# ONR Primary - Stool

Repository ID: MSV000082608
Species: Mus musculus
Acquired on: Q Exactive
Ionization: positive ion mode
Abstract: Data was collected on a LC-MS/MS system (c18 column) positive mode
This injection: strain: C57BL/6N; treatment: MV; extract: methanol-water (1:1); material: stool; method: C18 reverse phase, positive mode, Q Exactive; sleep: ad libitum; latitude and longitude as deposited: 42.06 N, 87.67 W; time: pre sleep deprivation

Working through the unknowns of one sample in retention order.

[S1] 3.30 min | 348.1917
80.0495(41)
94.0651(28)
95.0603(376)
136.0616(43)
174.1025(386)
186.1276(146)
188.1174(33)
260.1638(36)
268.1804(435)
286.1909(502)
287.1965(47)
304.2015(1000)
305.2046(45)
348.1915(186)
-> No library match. Tentative formulas, best first: C18H26N3O4+ 0.40. Precursor loses CO2 to 304.2015. Fragments with one fitting formula: 174.1025 C10H12N3+, 95.0603 C5H7N2+.

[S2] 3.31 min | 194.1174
55.0546(17)
58.0656(194) = C3H8N+
81.0698(18)
91.0541(27) = C7H7+
93.0699(23)
95.0853(28) = C7H11+ loss of C4H5NO2
105.0697(32) = C8H9+ loss of C3H7NO2
107.0487(57) = C7H7O+ loss of C4H9NO
133.0649(15)
133.1011(23)
135.0439(641) = C8H7O2+ loss of C3H9N
147.1171(16)
173.1491(23)
194.1174(1000) = precursor
-> Tentatively (4-carboxyphenyl)methyl-trimethylazanium, C[N+](C)(C)Cc1ccc(C(=O)O)cc1 or a related isomer (C11H16NO2, [M]+).
Ranked candidates for C11H16NO2 [M]+: (4-carboxyphenyl)methyl-trimethylazanium, C[N+](C)(C)Cc1ccc(C(=O)O)cc1, p=0.48 | (3-carboxyphenyl)methyl-trimethylazanium, C[N+](C)(C)Cc1cccc(C(=O)O)c1, p=0.06 | other, p=0.46

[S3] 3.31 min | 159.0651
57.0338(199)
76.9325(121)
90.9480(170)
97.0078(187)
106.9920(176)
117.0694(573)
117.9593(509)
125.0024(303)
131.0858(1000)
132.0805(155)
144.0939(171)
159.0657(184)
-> Ion formula probably C7H11O4+. A better scan would help confirm this.

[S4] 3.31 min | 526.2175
140.0704(157) = C7H10NO2+
204.0660(58) = C11H10NO3+
265.0981(40)
279.1129(99) = C17H15N2O2+
293.0911(133) = C17H13N2O3+
295.1071(187) = C17H15N2O3+
309.1216(55)
313.1171(227) = C17H17N2O4+
325.1172(330) = C18H17N2O4+
335.1017(223) = C19H15N2O4+
353.1132(1000) = C19H17N2O5+
354.1174(162)
385.1404(136) = C20H21N2O6+
494.1939(248)
-> Ion formula probably C27H32N3O8+.

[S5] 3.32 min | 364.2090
55.9223(29)
100.9342(33)
167.9917(35)
225.7411(32)
251.1259(144) = C12H20NaO4+
346.1984(414) = C18H29NNaO4+ loss of H2O
364.2094(1000) = precursor
-> Ion formula probably C18H31NNaO5+.

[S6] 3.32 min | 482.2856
110.0711(448) = C5H8N3+
156.0765(258) = C6H10N3O2+
253.1099(75) = C16H15NO2+•
398.3769(42)
436.2801(165) = C23H38N3O5+ loss of CH2O2
482.2851(1000) = precursor
-> Likely formula C24H39N3O7 ([M+H]+, ion C24H40N3O7+). Class: Carboxylic acids and derivatives.

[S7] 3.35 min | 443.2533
84.0810(44) = C5H10N+
107.0491(215) = C7H7O+
116.1076(42) = C6H14NO+
130.1225(480) = C7H16NO+
149.0594(44) = C9H9O2+
167.0700(779) = C9H11O3+
177.0543(243) = C10H9O3+
206.1175(1000) = C12H16NO2+
207.1223(42)
209.0809(196) = C11H13O4+
277.1910(227) = C16H25N2O2+
278.1747(166) = C16H24NO3+
295.2017(317) = C16H27N2O3+
443.2549(184) = precursor
-> Likely formula C25H34N2O5 ([M+H]+, ion C25H35N2O5+).
Ranked candidates for C25H34N2O5 [M+H]+: O=C(CCc1ccc(O)cc1)NCCCN(CCCCO)C(=O)CCc1ccc(O)cc1 (in silico), p=0.18 | other, p=0.82

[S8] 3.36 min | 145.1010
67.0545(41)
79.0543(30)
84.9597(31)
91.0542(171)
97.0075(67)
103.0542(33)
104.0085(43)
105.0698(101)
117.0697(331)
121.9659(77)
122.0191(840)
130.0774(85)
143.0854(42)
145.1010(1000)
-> Composition C11H13+; not identified further.

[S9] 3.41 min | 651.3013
86.0965(374) = C5H12N+
116.0705(407) = C5H10NO2+
212.1277(400) = C11H18NO3+
229.1548(270) = C11H21N2O3+
264.1227(700) = C14H18NO4+
311.1743(893) = C19H23N2O2+
337.1182(220) = C19H17N2O4+
339.1706(424) = C20H23N2O3+
341.1858(1000) = C20H25N2O3+
359.1963(784) = C20H27N2O4+
369.1814(520) = C21H25N2O4+
387.1912(409) = C21H27N2O5+
452.2540(362) = C26H34N3O4+
482.2635(328) = C27H36N3O5+
-> Likely formula C34H42N4O9 ([M+H]+, ion C34H43N4O9+). A better scan would help confirm this.

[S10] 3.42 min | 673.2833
163.0609(271)
204.0638(191) = C9H11NNaO3+
205.0715(277)
301.1508(171) = C12H21N4O5+
304.1158(200) = C14H19NNaO5+
317.1260(218) = C18H18N2NaO2+
319.1618(168)
329.1478(251) = C16H22N2NaO4+
361.1158(1000) = C19H18N2NaO4+
368.2330(110) = C22H30N3O2+
501.1867(343)
511.2894(466)
553.2990(395)
641.2567(426) = C33H38N4NaO8+ loss of CH4O
-> Likely formula C34H42N4O9 ([M+Na]+, ion C34H42N4NaO9+).
Ranked candidates for C34H42N4O9 [M+Na]+: COC(=O)C1C(=O)c2c([nH]c(CC3NC(=O)C(C)=C3CCO)c2C)C1c1[nH]c(CC2NC(=O)C(CCO)=C2C)c(C)c1CCC(=O)O (in silico), p=0.10 | other, p=0.90

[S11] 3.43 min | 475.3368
70.0654(63) = C4H8N+
84.0808(761) = C5H10N+
128.0708(176) = C6H10NO2+
130.0861(493) = C6H12NO2+
139.1120(157) = C9H15O+
147.1127(212) = C6H15N2O2+
151.0394(77) = C8H7O3+
189.1232(261) = C8H17N2O3+
211.1333(85) = C12H19O3+
271.2013(442) = C14H27N2O3+
275.2004(196)
293.2102(1000)
311.2206(587) = C18H31O4+
343.2225(290) = C17H31N2O5+
-> Ion formula probably C24H47N2O7+.

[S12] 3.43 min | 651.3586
86.0965(363) = C5H12N+
116.0705(396) = C5H10NO2+
212.1275(363) = C11H18NO3+
228.1013(201) = C14H14NO2+
229.1546(241) = C11H21N2O3+
264.1226(670) = C14H18NO4+
311.1743(923) = C19H23N2O2+
339.1702(396) = C20H23N2O3+
341.1857(1000) = C20H25N2O3+
359.1964(735) = C20H27N2O4+
369.1807(447) = C21H25N2O4+
387.1914(382) = C21H27N2O5+
452.2534(276)
482.2645(280) = C29H38O6+•
-> Ion formula probably C32H51N4O10+.

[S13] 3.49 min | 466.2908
64.9491(19)
110.0713(448) = C5H8N3+
112.0872(46) = C5H10N3+
156.0766(599) = C6H10N3O2+
173.0172(24)
238.2777(27)
391.0964(31)
395.3003(28)
420.2830(86)
466.2907(1000) = precursor
-> Likely formula C24H39N3O6 ([M+H]+, ion C24H40N3O6+). Class: Carboxylic acids and derivatives.

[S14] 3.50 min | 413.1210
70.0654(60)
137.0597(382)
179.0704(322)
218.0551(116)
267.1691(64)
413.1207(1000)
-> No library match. No confident formula. Fragments with one fitting formula: 137.0597 C8H9O2+, 70.0654 C4H8N+. Often a marker: 70.0654 (proline immonium); isomers are possible.

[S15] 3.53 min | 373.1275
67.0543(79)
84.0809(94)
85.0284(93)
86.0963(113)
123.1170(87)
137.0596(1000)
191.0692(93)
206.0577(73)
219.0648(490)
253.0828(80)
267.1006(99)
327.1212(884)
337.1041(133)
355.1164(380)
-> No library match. No confident formula. Precursor loses H2O to 355.1164, CH2O2 to 327.1212. Fragments with one fitting formula: 137.0596 C8H9O2+, 123.1170 C9H15+, 86.0963 C5H12N+, 85.0284 C4H5O2+, 84.0809 C5H10N+, 67.0543 C5H7+.

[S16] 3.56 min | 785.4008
70.0652(29)
84.0807(237) = C5H10N+
116.0707(23)
132.0840(1000) = C6H14NS+
134.8237(15)
213.1236(119)
260.1418(67) = C11H22N3O2S+
288.1374(211)
387.2061(192)
399.2005(16)
405.8095(14)
529.2885(21)
545.2982(17)
573.2863(67)
-> Likely formula C38H56N8O8S ([M+H]+, ion C38H57N8O8S+).
Ranked candidates for C38H56N8O8S [M+H]+: CSCCC(C(=O)NC(CCC(N)=O)C(=O)NC(C(=O)NC(Cc1c[nH]c2ccccc12)C(=O)N1CCCC1C(=O)N1CCCC1C(=O)O)C(C)C)N(C)C (in silico), p=0.10 | other, p=0.90

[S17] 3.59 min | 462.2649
107.0853(133) = C8H11+
126.0218(1000) = C2H8NO3S+
145.1008(117) = C11H13+
159.1168(175) = C12H15+
185.1321(115) = C14H17+
199.1476(231) = C15H19+
208.0636(257) = C7H14NO4S+
209.1323(352) = C16H17+
213.1636(169) = C16H21+
227.1430(304) = C16H19O+
227.1786(144) = C17H23+
319.2413(421) = C24H31+
337.2519(729) = C24H33O+
462.2663(625) = precursor
-> Ion formula probably C26H40NO4S+. Possibly formed in the source.

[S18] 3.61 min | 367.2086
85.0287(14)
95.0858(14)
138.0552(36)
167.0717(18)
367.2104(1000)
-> Ion formula probably C18H32NaO6+. This ion alone may not settle the call.

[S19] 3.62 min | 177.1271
79.0543(114) = C6H7+ loss of C6H10O
91.0542(133) = C7H7+ loss of C5H10O
93.0698(225) = C7H9+ loss of C5H8O
107.0854(215) = C8H11+ loss of C4H6O
117.0335(119)
121.1009(157) = C9H13+ loss of C3H4O
131.0856(103) = C10H11+ loss of C2H6O
133.1010(258) = C10H13+ loss of C2H4O
135.1167(227) = C10H15+ loss of C2H2O
145.0282(328)
149.0596(109)
149.1324(120) = C11H17+ loss of CO
159.1168(141) = C12H15+ loss of H2O
177.1273(1000) = precursor
-> Composition C12H17O+; not identified further.

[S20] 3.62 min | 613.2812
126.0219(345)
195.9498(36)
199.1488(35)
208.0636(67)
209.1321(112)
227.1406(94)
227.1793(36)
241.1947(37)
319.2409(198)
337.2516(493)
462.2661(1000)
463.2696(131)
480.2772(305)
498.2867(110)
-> Composition C26H49N2O10S2+; not identified further.

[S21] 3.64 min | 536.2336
56.9409(12)
62.9279(15)
75.9828(14)
84.0807(14) = C5H10N+
93.0779(13)
113.1493(14)
234.9435(16)
370.6941(16)
500.2143(127) = C24H30N5O7+ loss of 2 H2O
518.2239(87) = C24H32N5O8+ loss of H2O
536.2344(1000) = precursor
-> Likely formula C24H33N5O9 ([M+H]+, ion C24H34N5O9+). A better scan would help confirm this.
Ranked candidates for C24H33N5O9 [M+H]+: Cc1cc2nc3c(=O)[nH]c(=O)nc-3n(CCCCCCC(=O)O)c2cc1NCC(O)C(O)C(O)C(O)CO, p=0.22 | Cc1cc2nc3c(=O)n(CCCCCCC(=O)O)c(=O)[nH]c3nc2cc1NCC(O)C(O)C(O)C(O)CO, p=0.11 | other, p=0.67

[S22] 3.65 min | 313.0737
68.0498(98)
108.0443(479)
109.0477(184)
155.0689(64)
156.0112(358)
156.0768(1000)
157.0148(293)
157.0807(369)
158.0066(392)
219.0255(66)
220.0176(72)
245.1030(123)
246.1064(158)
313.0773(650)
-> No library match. No confident formula. Fragments with one fitting formula: 156.0768 C6H10N3O2+, 108.0443 C6H6NO+, 68.0498 C4H6N+.

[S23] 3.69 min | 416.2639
60.0811(127) = C3H10N+
81.0700(121) = C6H9+
84.0810(60) = C5H10N+
85.0285(186) = C4H5O2+
93.0696(49) = C7H9+
95.0855(59) = C7H11+
135.1166(111) = C10H15+
144.1017(46) = C7H14NO2+
149.1324(230) = C11H17+
159.1168(162) = C12H15+
177.1275(118) = C12H17O+
195.1378(235) = C12H19O2+
219.1377(60) = C14H19O2+
416.2639(1000) = precursor
-> Likely formula C21H37NO7 ([M+H]+, ion C21H38NO7+). Class: Fatty Acyls.

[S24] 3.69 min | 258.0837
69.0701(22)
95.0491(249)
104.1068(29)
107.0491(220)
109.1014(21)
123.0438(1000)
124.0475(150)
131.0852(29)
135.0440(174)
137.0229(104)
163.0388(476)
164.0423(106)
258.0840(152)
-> Likely formula C15H12O4 ([M+H]+, ion C15H13O4+). What was isolated is the M+1 isotope of that ion.

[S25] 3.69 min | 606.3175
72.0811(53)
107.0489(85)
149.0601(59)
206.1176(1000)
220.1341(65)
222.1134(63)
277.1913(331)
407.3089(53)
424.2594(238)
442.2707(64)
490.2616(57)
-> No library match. No confident formula. Fragments with one fitting formula: 107.0489 C7H7O+, 72.0811 C4H10N+.

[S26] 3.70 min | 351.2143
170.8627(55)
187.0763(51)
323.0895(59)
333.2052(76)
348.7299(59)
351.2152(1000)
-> Ion formula probably C18H32NaO5+. This ion alone may not settle the call.

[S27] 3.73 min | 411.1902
72.0812(25)
108.8647(30)
145.0284(243) = C9H5O2+
147.0436(401) = C9H7O2+ coumaroyl acylium
159.9699(25)
177.0545(1000) = C10H9O3+ feruloyl acylium
218.1182(89) = C13H16NO2+ from *CCCCNC(=O)C=Cc1ccc(O)cc1
235.1452(228)
265.1543(227) = C14H21N2O3+
275.9306(33)
411.1879(49) = precursor
-> [M+H]+ of C23H26N2O5, probably COc1cc(C=CC(=O)NCCCCNC(=O)C=Cc2ccc(O)cc2)ccc1O. Class: Cinnamic acids and derivatives.
Ranked candidates for C23H26N2O5 [M+H]+: COc1cc(C=CC(=O)NCCCCNC(=O)C=Cc2ccc(O)cc2)ccc1O, p=0.72 | Coumaroyl feruloylputrescine, COc1cc(C=CC(=O)N(CCCCN)C(=O)C=Cc2ccc(O)cc2)ccc1O, p=0.04 | other, p=0.24

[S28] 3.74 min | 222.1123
67.0544(20) = C5H7+
81.0702(52) = C6H9+
93.0697(31) = C7H9+
95.0853(58) = C7H11+
119.0855(31) = C9H11+
131.0488(57) = C9H7O+ loss of C3H9NO2
133.1007(21) = C10H13+ loss of C2H3NO3
161.1323(34)
163.0751(107) = C10H11O2+ loss of C2H5NO
175.1477(23)
193.1582(182)
194.1618(36)
207.0889(34) = C11H13NO3+•
222.1123(1000) = precursor
-> Ion formula probably C12H16NO3+.
Ranked candidates for C12H15NO3 [M+H]+: Metaxalone, Cc1cc(C)cc(OCC2CN=C(O)O2)c1, p=0.20 | other, p=0.80

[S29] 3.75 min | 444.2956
60.0811(221) = C3H10N+
72.0808(63) = C4H10N+
79.0543(85) = C6H7+
85.0283(341) = C4H5O2+
93.0697(99) = C7H9+
95.0853(76) = C7H11+
99.0438(55) = C5H7O2+
99.0803(164) = C6H11O+
107.0853(82) = C8H11+
121.1011(83) = C9H13+
125.0597(73) = C7H9O2+
144.1021(57) = C7H14NO2+
149.0966(62) = C10H13O+
444.2972(1000) = precursor
-> Likely formula C23H41NO7 ([M+H]+, ion C23H42NO7+). A better scan would help confirm this.
